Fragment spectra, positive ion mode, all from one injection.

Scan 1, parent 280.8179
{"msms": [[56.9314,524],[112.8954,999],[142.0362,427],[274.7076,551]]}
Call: Reads as inorganic or metal-containing ion. Observed at 7.8 min. CE 50.

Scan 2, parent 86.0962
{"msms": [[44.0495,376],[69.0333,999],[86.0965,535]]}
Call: The ion is C5H12N+. A better scan would help confirm this. The spectrum may be mixed. Observed at 7.8 min. CE 50.

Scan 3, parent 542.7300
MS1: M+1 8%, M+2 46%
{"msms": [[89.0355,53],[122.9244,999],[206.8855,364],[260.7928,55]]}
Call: Reads as inorganic or metal-containing ion. Observed at 7.8 min. CE 50.

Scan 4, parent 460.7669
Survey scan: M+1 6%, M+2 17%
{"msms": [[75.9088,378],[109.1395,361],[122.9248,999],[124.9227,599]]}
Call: Reads as inorganic or metal-containing ion. Observed at 7.8 min. CE 50.

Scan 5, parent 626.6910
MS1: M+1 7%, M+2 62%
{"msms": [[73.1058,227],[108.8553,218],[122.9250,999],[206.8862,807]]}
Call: Reads as inorganic or metal-containing ion. Observed at 7.8 min. CE 50.

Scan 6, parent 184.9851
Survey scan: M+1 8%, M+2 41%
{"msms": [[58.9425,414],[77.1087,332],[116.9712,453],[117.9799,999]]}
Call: Reads as inorganic or metal-containing ion. Observed at 7.8 min. CE 50.

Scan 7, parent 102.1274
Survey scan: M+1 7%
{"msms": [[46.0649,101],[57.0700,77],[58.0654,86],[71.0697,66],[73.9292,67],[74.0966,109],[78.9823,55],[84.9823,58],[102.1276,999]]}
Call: Tentatively Triethylamine, CCN(CC)CC (C6H15N, [M+H]+). Observed at 7.8 min. CE 50.
Ranked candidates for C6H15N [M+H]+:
Triethylamine, CCN(CC)CC, p=0.53
1,3-Dimethylbutylamine, CC(C)CC(C)N, p=0.06
N,N-dimethylbutylamine, CCCCN(C)C, p=0.05
none of these, p=0.36
Peak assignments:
46.0649 = C2H8N+ loss of C4H8
57.0700 = C4H9+ loss of C2H7N
58.0654 = C3H8N+ loss of C3H8
74.0966 = C4H12N+ loss of C2H4
102.1276 = precursor

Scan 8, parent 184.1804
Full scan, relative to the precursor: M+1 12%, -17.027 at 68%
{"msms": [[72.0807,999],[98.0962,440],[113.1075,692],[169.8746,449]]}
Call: C10H22N3+; most likely C10H21N3 as [M+H]+. No structure assigned. Observed at 7.8 min. CE 50.
Peak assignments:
72.0807 = C4H10N+
98.0962 = C6H12N+ loss of C4H10N2
113.1075 = C6H13N2+ loss of C4H9N

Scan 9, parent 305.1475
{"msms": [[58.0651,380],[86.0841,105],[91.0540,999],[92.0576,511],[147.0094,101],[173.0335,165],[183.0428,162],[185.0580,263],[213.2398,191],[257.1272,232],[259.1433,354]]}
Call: Neutral losses: CH2O2 to 259.1433. Fragments with one fitting formula: 91.0540 C7H7+, 58.0651 C3H8N+. Commonly read as 91.0540 (benzyl or tropylium), though other structures fit. Formula: undetermined. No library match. The spectrum may be mixed. Observed at 7.8 min. CE 50.

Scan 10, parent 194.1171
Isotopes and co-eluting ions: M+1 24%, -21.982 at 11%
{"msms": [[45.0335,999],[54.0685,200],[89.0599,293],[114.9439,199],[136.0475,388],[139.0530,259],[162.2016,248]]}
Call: The ion is C11H16NO2+. A better scan would help confirm this. Some main peaks are unassigned, so the spectrum may be mixed. Observed at 7.8 min. CE 50.

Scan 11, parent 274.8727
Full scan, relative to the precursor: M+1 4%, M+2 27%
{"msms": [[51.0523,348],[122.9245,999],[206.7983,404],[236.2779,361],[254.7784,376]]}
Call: Reads as inorganic or metal-containing ion. Observed at 7.9 min. CE 50.

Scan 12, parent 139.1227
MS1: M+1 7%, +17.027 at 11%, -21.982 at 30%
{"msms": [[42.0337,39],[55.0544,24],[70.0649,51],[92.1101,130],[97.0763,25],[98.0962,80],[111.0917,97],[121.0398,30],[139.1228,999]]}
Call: The ion is C8H15N2+. Observed at 7.9 min. CE 50.
Peak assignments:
42.0337 = C2H4N+ loss of C6H11N
55.0544 = C4H7+ loss of C4H8N2
70.0649 = C4H8N+ loss of C4H7N
97.0763 = C5H9N2+ loss of C3H6
98.0962 = C6H12N+ loss of C2H3N
111.0917 = C6H11N2+ loss of C2H4
139.1228 = precursor

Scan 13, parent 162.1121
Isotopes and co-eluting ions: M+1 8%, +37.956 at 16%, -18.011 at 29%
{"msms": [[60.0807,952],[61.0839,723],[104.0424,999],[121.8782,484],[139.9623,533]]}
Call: The ion is C7H16NO3+. Some main peaks are unassigned, so the spectrum may be mixed. Observed at 7.9 min. CE 50.

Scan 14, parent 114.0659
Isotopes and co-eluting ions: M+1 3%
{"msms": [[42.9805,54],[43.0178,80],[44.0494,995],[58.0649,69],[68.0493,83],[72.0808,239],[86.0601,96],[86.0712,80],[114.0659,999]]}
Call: [M+H]+ of C4H7N3O, probably Creatinine, CN1CC(=O)NC1=N. Likely class: Carboxylic acids and derivatives. Observed at 7.9 min. CE 50.
Ranked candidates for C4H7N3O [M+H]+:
Creatinine, CN1CC(=O)NC1=N, p=0.87
none of these, p=0.13
Peak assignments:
43.0178 = C2H3O+ loss of C2H5N3
44.0494 = C2H6N+ loss of C2H2N2O
58.0649 = C3H8N+ loss of CN2O
86.0712 = C3H8N3+ loss of CO
114.0659 = precursor

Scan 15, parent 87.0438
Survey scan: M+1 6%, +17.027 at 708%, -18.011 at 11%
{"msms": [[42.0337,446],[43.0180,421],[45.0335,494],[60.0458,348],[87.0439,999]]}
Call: Ion formula probably C4H7O2+. Possibly formed in the source. Observed at 7.9 min. CE 50.
Peak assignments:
43.0180 = C2H3O+ loss of C2H4O
45.0335 = C2H5O+ loss of C2H2O
87.0439 = precursor

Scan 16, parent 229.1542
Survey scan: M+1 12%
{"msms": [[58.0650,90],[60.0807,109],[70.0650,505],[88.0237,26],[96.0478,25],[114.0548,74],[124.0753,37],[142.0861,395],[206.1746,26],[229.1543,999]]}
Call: Tentatively Tmap, CC(C(=O)N1CCCC1C(=O)[O-])[N+](C)(C)C (C11H21N2O3, [M]+). Observed at 7.9 min. CE 50.
Ranked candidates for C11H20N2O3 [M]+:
Tmap, CC(C(=O)N1CCCC1C(=O)[O-])[N+](C)(C)C, p=0.70
none of these, p=0.30
Peak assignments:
58.0650 = C3H8N+
60.0807 = C3H10N+
70.0650 = C4H8N+
114.0548 = C5H8NO2+
124.0753 = C7H10NO+
142.0861 = C7H12NO2+ loss of C4H9NO
229.1543 = precursor

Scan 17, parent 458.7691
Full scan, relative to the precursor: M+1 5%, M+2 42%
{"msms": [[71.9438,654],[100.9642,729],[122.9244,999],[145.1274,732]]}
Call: Reads as inorganic or metal-containing ion. Observed at 7.9 min. CE 50.

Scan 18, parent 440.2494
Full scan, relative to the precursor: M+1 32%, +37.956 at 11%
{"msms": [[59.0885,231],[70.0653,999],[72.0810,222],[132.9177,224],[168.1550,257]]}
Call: C20H34N5O6+; most likely C20H33N5O6 as [M+H]+. No structure assigned. A better scan would help confirm this. Observed at 7.9 min. CE 50.
Ranked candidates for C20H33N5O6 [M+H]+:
CC(C)C(N)C(=O)N1CCCC1C(=O)N1CCCC1C(=O)NC(CCC(N)=O)C(=O)O (in silico), p=0.07
CC(C)C(NC(=O)C1CCCN1C(=O)C1CCCN1)C(=O)NC(CCC(N)=O)C(=O)O (in silico), p=0.05
none of these, p=0.88
Peak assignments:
70.0653 = C4H8N+
72.0810 = C4H10N+

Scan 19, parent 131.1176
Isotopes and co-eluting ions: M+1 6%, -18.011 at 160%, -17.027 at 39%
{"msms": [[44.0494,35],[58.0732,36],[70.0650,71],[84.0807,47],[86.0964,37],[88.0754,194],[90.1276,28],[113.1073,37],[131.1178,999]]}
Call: Tentatively 1-Piperazineethanol, OCCN1CCNCC1 (C6H14N2O, [M+H]+). Observed at 7.9 min. CE 50.
Ranked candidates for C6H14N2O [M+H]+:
1-Piperazineethanol, OCCN1CCNCC1, p=0.61
2-[2-(ethylideneamino)ethylamino]ethanol, CC=NCCNCCO, p=0.04
none of these, p=0.35
Peak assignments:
44.0494 = C2H6N+ loss of C4H9NO
70.0650 = C4H8N+ loss of C2H7NO
84.0807 = C5H10N+ loss of CH5NO
86.0964 = C5H12N+ loss of CH3NO
88.0754 = C4H10NO+ loss of C2H5N
113.1073 = C6H13N2+ loss of H2O
131.1178 = precursor

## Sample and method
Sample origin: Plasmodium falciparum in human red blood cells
Mass spectrometer: Thermo Orbitrap Exploris 240
Health: infected
Time: 8 h
Strain: PfD7-GFP
Treatment: vehicle (DMSO)
Material: red blood cells
Run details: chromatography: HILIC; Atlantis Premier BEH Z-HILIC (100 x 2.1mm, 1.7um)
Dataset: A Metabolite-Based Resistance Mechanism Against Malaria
